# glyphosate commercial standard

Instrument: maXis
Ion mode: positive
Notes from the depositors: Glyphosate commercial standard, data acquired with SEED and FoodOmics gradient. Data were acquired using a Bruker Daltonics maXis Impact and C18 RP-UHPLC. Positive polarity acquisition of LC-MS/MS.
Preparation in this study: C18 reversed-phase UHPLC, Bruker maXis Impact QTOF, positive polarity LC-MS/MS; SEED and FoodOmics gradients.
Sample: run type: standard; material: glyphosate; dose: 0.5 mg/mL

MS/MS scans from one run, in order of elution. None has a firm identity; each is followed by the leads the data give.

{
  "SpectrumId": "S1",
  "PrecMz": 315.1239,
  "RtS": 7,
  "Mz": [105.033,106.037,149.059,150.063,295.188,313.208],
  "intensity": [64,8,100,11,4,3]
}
Likely Diethylene glycol dibenzoate, O=C(OCCOCCOC(=O)c1ccccc1)c1ccccc1 or a close isomer (C18H18O5, [M+H]+). Estimated probability 0.88.
Chance of each structure for C18H18O5 [M+H]+: 0.42 Diethylene glycol dibenzoate, O=C(OCCOCCOC(=O)c1ccccc1)c1ccccc1; 0.58 something else

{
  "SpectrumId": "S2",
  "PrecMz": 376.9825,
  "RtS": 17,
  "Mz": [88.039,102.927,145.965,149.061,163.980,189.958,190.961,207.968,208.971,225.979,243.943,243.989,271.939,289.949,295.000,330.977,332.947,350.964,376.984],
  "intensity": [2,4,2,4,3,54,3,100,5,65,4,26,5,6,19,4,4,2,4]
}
Likely inorganic or metal-containing ion. Estimated probability 0.80.

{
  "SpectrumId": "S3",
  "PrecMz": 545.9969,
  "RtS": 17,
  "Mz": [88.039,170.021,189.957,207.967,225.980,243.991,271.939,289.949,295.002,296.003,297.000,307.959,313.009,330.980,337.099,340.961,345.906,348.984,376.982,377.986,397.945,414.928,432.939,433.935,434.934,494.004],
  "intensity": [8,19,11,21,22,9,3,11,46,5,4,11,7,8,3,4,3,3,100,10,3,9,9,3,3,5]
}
Likely inorganic or metal-containing ion. Estimated probability 0.80.

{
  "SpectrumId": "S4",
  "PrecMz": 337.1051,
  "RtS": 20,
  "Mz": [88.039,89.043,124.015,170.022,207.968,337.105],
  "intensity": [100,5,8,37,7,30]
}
Candidate ion formulas, none certain: C12H21N2O7S+ (100% of fragment height). By mass alone: 88.039 C3H6NO2+.

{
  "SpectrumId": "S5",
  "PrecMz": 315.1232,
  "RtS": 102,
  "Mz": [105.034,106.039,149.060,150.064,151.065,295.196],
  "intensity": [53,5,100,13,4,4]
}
Likely Diethylene glycol dibenzoate, O=C(OCCOCCOC(=O)c1ccccc1)c1ccccc1 or a close isomer (C18H18O5, [M+H]+). Estimated probability 0.89.
Chance of each structure for C18H18O5 [M+H]+: 0.42 Diethylene glycol dibenzoate, O=C(OCCOCCOC(=O)c1ccccc1)c1ccccc1; 0.58 something else

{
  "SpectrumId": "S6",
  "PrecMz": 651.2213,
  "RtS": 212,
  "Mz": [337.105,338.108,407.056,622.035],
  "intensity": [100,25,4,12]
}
Tentative composition C36H36NaO10+. Estimated probability 0.62.

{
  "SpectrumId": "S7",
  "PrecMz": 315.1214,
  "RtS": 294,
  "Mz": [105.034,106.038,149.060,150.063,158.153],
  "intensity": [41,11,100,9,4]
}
Likely Diethylene glycol dibenzoate, O=C(OCCOCCOC(=O)c1ccccc1)c1ccccc1 or a close isomer (C18H18O5, [M+H]+). Estimated probability 0.89.
Chance of each structure for C18H18O5 [M+H]+: 0.42 Diethylene glycol dibenzoate, O=C(OCCOCCOC(=O)c1ccccc1)c1ccccc1; 0.58 something else

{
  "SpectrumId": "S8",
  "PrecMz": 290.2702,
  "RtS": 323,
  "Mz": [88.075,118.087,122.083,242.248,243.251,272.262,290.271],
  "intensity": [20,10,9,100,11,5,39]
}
Likely formula C16H35NO3 ([M+H]+, ion C16H36NO3+). Likely class: Organonitrogen compounds. Estimated probability 0.81.
Chance of each structure for C16H35NO3 [M+H]+: 0.46 N,N-bis(2-hydroxyethyl)dodecan-1-amine oxide, CCCCCCCCCCCC[N+]([O-])(CCO)CCO; 0.54 something else

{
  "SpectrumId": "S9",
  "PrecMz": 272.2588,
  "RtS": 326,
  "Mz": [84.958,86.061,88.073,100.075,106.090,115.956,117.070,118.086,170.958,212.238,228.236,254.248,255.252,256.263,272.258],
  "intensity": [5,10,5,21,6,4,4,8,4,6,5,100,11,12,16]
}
Likely formula C16H33NO2 ([M+H]+, ion C16H34NO2+). Estimated probability 0.79.
Chance of each structure for C16H33NO2 [M+H]+: 0.11 CCCCCCCCCCCCN1CCOC(O)C1 (in silico); 0.89 something else

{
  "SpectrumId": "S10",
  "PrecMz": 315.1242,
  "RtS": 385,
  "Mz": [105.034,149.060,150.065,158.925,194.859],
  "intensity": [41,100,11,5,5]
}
Likely Diethylene glycol dibenzoate, O=C(OCCOCCOC(=O)c1ccccc1)c1ccccc1 or a close isomer (C18H18O5, [M+H]+). Estimated probability 0.89.
Chance of each structure for C18H18O5 [M+H]+: 0.42 Diethylene glycol dibenzoate, O=C(OCCOCCOC(=O)c1ccccc1)c1ccccc1; 0.58 something else

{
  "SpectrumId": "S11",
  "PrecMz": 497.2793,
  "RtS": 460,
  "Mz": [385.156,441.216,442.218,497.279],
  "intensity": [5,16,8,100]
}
Likely formula C28H43O4P ([M+Na]+, ion C28H43NaO4P+). Likely class: Organic phosphoric acids and derivatives. This ion alone may not settle the call. Estimated probability 0.84.

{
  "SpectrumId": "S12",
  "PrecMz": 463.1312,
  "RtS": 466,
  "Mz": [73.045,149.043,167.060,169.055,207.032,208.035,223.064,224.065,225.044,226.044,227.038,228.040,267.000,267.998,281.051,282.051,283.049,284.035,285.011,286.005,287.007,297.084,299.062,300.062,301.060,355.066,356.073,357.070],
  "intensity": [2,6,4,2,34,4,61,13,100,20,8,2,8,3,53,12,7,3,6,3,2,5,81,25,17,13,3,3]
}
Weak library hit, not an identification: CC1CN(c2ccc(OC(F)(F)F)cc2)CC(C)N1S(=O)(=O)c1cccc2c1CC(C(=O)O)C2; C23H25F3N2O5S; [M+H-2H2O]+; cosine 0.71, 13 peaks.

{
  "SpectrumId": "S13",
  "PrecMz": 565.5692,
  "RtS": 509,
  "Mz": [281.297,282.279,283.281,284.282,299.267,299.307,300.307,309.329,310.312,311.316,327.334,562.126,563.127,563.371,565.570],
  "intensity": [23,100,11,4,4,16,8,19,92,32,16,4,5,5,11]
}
Tentative composition C36H73N2O2+. This spectrum alone may not be enough to confirm it. Estimated probability 0.76.
Chance of each structure for C36H72N2O2 [M+H]+: 0.11 N-[2-(hexadecanoylamino)ethyl]octadecanamide, CCCCCCCCCCCCCCCCCC(=O)NCCNC(=O)CCCCCCCCCCCCCCC; 0.05 CCCCCCCCCCCCCCCC(=O)NCCN(CC)C(=O)CCCCCCCCCCCCCCC (in silico); 0.84 something else

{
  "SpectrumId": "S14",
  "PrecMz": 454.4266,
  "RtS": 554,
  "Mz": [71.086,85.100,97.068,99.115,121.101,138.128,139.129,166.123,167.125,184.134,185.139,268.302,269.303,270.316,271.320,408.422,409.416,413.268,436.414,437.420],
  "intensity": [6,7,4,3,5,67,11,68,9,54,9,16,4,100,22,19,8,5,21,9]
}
Tentatively 10-(octadecylamino)-10-oxodecanoic acid, CCCCCCCCCCCCCCCCCCNC(=O)CCCCCCCCC(=O)O or a related isomer (C28H55NO3, [M+H]+). Likely class: Fatty Acyls. Estimated probability 0.69.
Chance of each structure for C28H55NO3 [M+H]+: 0.69 10-(octadecylamino)-10-oxodecanoic acid, CCCCCCCCCCCCCCCCCCNC(=O)CCCCCCCCC(=O)O; 0.31 something else

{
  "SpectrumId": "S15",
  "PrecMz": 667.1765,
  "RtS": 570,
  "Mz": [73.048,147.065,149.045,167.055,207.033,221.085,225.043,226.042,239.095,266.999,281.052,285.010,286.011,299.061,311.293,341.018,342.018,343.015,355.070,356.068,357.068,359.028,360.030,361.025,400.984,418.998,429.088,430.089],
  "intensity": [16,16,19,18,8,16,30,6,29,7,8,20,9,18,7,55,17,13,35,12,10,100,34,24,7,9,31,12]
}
Likely siloxane background ion. Estimated probability 0.95.

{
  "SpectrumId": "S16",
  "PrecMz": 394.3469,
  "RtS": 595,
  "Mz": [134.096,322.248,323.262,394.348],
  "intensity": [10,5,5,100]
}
Likely DODPA, CC(C)(C)CC(C)(C)c1ccc(Nc2ccc(C(C)(C)CC(C)(C)C)cc2)cc1 (C28H43N, [M+H]+). Likely class: Benzene and substituted derivatives. Estimated probability 0.70.
Chance of each structure for C28H43N [M+H]+: 0.70 DODPA, CC(C)(C)CC(C)(C)c1ccc(Nc2ccc(C(C)(C)CC(C)(C)C)cc2)cc1; 0.12 CCCCCC(C)(C)c1ccc(Nc2ccc(C(C)(C)CCCCC)cc2)cc1; 0.04 CCC(C)(C)C(C)(C)c1ccc(Nc2ccc(C(C)(C)C(C)(C)CC)cc2)cc1; 0.14 something else

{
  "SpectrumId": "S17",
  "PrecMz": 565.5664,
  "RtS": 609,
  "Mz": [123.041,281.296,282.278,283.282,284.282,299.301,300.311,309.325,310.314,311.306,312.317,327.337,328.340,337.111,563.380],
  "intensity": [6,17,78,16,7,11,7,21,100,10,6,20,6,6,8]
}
Tentative composition C36H73N2O2+. This spectrum alone may not be enough to confirm it.

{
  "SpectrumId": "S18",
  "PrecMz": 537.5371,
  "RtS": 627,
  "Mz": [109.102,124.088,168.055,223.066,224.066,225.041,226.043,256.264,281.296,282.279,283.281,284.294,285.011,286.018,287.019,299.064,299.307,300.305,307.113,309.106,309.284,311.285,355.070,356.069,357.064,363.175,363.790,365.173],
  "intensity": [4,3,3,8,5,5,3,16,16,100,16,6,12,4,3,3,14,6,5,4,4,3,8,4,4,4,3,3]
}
Likely formula C34H68N2O2 ([M+H]+, ion C34H69N2O2+). Likely class: Fatty Acyls. Estimated probability 0.83.
Chance of each structure for C34H68N2O2 [M+H]+: 0.52 N-[2-(hexadecanoylamino)ethyl]hexadecanamide, CCCCCCCCCCCCCCCC(=O)NCCNC(=O)CCCCCCCCCCCCCCC; 0.48 something else

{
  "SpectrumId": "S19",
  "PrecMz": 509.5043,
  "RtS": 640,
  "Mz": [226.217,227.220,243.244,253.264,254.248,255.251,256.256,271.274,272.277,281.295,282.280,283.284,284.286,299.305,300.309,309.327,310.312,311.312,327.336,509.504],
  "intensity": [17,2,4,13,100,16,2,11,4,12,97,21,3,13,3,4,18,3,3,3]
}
Tentatively N-[2-(tetradecanoylamino)ethyl]hexadecanamide, CCCCCCCCCCCCCCCC(=O)NCCNC(=O)CCCCCCCCCCCCC or a related isomer (C32H64N2O2, [M+H]+). Likely class: Fatty Acyls. Estimated probability 0.50.
Chance of each structure for C32H64N2O2 [M+H]+: 0.50 N-[2-(tetradecanoylamino)ethyl]hexadecanamide, CCCCCCCCCCCCCCCC(=O)NCCNC(=O)CCCCCCCCCCCCC; 0.50 something else
